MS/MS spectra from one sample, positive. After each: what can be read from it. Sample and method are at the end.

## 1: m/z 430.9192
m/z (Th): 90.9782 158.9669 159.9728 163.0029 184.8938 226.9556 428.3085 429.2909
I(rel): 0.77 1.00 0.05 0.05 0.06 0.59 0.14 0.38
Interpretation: Likely salt cluster ion: C6H6O12Na7+. Estimated probability 0.84. RT 11.4 min.

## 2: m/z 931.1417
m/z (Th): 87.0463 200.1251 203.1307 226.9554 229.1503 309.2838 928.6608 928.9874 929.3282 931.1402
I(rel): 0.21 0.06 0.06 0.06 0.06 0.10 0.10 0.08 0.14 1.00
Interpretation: Formula: undetermined. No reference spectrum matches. RT 11.0 min.

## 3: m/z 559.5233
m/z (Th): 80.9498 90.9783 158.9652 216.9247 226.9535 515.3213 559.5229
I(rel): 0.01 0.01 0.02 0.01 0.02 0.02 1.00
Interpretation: Tentative composition C34H68N2NaO2+. Another ion of the same compound would help confirm this. RT 11.7 min.

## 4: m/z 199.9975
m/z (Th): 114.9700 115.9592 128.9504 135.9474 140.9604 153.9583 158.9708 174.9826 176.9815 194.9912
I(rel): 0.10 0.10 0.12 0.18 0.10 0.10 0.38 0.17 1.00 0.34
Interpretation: Reads as inorganic or metal-containing ion. Estimated probability 0.80. RT 12.4 min.

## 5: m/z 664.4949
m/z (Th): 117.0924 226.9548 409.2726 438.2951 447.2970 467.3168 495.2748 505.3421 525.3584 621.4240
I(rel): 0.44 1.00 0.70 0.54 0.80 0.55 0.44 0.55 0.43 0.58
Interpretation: Small ions: 117.0924 C6H13O2+. Formula: undetermined. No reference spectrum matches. RT 11.6 min.

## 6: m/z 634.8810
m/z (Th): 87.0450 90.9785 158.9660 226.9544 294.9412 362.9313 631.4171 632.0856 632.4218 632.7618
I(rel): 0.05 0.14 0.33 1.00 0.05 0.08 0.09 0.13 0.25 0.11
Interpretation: Reads as inorganic or metal-containing ion. Estimated probability 0.80. RT 12.1 min.

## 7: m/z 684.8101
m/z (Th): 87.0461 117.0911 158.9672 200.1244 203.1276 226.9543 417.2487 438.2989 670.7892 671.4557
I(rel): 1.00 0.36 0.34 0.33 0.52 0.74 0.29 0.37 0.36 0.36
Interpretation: Reads as inorganic or metal-containing ion. A better scan would help confirm this. Estimated probability 0.77. RT 11.7 min.

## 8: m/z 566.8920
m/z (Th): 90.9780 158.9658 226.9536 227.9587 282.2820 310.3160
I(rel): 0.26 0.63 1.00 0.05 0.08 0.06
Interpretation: Reads as inorganic or metal-containing ion. Estimated probability 0.80. RT 12.0 min.

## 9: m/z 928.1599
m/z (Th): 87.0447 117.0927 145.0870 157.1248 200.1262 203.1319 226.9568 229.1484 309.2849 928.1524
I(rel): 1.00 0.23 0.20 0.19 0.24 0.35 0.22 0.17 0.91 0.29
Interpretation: Small ions: 145.0870 C7H13O3+, 87.0447 C4H7O2+. Formula: undetermined. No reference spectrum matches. RT 11.1 min.

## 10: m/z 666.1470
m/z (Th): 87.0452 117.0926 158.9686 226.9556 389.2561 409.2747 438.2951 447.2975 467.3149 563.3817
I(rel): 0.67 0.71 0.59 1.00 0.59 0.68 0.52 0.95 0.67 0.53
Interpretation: Small ions: 117.0926 C6H13O2+, 87.0452 C4H7O2+. Formula: undetermined. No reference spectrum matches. RT 11.5 min.

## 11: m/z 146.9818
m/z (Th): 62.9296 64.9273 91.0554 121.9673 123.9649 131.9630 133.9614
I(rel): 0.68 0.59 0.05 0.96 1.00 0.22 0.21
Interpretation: Reads as inorganic or metal-containing ion. Estimated probability 0.80. RT 12.2 min.

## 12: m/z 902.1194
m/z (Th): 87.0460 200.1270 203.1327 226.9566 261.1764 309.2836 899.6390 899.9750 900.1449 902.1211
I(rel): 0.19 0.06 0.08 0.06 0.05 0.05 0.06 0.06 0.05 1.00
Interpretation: Formula: undetermined. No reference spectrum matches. RT 10.9 min.

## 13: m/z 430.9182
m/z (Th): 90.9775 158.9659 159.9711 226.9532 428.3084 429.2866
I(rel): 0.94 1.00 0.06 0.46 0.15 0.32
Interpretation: Likely salt cluster ion: C6H6O12Na7+. Estimated probability 0.84. RT 11.8 min.

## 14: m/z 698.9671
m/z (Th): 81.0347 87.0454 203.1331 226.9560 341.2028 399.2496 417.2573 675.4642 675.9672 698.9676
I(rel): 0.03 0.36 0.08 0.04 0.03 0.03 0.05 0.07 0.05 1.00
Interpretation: Small ions: 87.0454 C4H7O2+, 81.0347 C5H5O+. Formula: undetermined. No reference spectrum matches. RT 9.7 min.

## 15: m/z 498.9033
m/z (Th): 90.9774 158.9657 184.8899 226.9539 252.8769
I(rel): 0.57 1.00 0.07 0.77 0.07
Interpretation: Likely salt cluster ion: C7H3O10F6Na6+. Estimated probability 0.96. RT 12.2 min.

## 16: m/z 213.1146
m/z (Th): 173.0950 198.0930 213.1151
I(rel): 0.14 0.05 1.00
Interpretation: C12H13N4+; most likely C12H12N4 as [M+H]+. No structure assigned. Estimated probability 0.87. RT 12.2 min.
Peak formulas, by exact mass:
- 173.0950 C10H11N3+•
- 213.1151 C12H13N4+ precursor
Chance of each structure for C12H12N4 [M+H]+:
- Cc1cc2ncccc2c2nc(N)n(C)c12, p=34%
- 3,4-dimethylimidazo[4,5-h]quinolin-2-amine, Cc1cc2cccnc2c2nc(N)n(C)c12, p=5%
- other, p=61%

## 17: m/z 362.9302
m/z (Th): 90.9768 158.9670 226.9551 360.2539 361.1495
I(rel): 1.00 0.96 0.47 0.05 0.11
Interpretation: Reads as inorganic or metal-containing ion. Estimated probability 0.80. RT 11.9 min.

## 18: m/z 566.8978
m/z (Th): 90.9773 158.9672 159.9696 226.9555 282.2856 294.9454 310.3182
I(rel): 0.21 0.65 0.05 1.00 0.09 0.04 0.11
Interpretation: Reads as inorganic or metal-containing ion. Estimated probability 0.80. RT 11.2 min.

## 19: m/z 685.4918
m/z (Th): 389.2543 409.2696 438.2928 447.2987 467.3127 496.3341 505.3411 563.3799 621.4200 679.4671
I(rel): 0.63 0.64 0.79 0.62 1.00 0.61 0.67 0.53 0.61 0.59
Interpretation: Formula: undetermined. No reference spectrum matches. RT 11.9 min.

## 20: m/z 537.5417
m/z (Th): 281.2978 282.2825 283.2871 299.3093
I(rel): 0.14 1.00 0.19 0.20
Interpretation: The ion is C34H69N2O2+. Much of the strong signal is not assigned to this ion. RT 11.7 min.

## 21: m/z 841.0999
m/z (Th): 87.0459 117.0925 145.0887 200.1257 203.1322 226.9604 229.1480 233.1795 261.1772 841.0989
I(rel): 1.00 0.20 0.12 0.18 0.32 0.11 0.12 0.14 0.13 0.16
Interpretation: Small ions: 117.0925 C6H13O2+. Formula: undetermined. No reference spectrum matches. RT 10.5 min.

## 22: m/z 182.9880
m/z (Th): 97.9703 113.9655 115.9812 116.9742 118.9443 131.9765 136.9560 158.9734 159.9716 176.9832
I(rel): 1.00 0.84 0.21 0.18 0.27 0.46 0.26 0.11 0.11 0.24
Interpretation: Reads as inorganic or metal-containing ion. Estimated probability 0.80. RT 12.5 min.

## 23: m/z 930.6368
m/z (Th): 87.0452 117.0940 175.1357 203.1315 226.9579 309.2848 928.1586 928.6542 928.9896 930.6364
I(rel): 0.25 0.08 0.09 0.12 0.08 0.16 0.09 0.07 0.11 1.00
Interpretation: Small ions: 87.0452 C4H7O2+. Formula: undetermined. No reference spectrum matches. RT 11.0 min.

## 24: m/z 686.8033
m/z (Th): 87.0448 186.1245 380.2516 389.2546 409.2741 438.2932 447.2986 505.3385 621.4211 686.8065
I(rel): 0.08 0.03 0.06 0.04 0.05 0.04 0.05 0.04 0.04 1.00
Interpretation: Reads as inorganic or metal-containing ion. A better scan would help confirm this. Estimated probability 0.78. RT 11.8 min.

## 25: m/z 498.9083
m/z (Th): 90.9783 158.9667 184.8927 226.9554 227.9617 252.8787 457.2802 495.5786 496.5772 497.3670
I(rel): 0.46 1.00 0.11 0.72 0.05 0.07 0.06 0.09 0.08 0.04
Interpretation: Reads as inorganic or metal-containing ion. Estimated probability 0.80. RT 11.5 min.

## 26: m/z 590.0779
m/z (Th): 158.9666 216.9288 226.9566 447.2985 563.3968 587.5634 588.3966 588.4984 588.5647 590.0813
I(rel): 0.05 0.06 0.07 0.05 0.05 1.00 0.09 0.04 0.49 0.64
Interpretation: Reads as inorganic or metal-containing ion. Estimated probability 0.80. RT 10.5 min.

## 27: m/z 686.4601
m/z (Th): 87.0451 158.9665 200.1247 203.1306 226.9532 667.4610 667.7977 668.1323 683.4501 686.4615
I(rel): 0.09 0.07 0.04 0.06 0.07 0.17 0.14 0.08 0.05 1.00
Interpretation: Small ions: 87.0451 C4H7O2+. Formula: undetermined. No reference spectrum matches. RT 11.7 min.

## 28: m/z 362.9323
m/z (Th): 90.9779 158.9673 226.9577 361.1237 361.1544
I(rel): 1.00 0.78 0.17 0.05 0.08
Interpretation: Likely salt cluster ion: C2H9O10SNa6+. Estimated probability 0.97. RT 11.4 min.

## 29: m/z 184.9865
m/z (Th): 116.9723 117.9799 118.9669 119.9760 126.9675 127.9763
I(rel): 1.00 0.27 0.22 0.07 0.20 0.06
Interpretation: Reads as inorganic or metal-containing ion. Estimated probability 0.80. RT 12.3 min.

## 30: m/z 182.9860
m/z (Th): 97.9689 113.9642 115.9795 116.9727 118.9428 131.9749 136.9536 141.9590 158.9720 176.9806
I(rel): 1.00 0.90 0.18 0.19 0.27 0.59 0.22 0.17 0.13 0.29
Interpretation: Reads as inorganic or metal-containing ion. Estimated probability 0.80. RT 12.5 min.

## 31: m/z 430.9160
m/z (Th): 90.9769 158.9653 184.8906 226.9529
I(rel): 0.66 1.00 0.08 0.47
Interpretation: Likely salt cluster ion: C6H6O12Na7+. Estimated probability 0.84. RT 12.2 min.

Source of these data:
Organism or sample type: Mus musculus
MS platform: maXis
Preparation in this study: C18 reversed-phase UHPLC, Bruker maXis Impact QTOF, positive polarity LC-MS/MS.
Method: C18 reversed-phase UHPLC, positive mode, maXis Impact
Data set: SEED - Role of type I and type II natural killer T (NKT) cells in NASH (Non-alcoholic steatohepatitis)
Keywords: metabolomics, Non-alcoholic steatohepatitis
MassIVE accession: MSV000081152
